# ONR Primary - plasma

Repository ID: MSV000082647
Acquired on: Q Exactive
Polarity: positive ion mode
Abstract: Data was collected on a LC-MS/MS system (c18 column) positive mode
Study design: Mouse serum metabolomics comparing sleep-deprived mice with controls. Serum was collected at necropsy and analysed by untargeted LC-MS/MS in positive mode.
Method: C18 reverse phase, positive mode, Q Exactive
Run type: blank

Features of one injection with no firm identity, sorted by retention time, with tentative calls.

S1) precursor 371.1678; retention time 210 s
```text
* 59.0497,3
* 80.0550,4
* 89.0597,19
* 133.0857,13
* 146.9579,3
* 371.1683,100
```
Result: Formula candidates: C16H28NaO8+, score 0.28; C18H27O8+, score 0.10. Fragments with one fitting formula: 89.0597 C4H9O2+, 59.0497 C3H7O+. Often a marker: 89.0597 (polyethylene glycol unit); isomers are possible.

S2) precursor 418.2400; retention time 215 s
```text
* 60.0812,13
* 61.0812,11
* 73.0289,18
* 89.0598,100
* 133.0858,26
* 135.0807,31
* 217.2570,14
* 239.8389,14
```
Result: Fragments with one fitting formula: 135.0807 C9H11O+, 89.0598 C4H9O2+, 73.0289 C3H5O2+, 60.0812 C3H10N+. Often a marker: 89.0598 (polyethylene glycol unit); isomers are possible.

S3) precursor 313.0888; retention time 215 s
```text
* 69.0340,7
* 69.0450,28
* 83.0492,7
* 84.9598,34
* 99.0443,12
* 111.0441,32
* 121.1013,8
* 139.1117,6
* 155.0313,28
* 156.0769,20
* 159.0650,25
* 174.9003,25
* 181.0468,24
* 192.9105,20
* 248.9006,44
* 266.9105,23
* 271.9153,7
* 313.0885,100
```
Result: Ion formula C12H18NaO8+; adduct and structure open. A better scan would help confirm this.
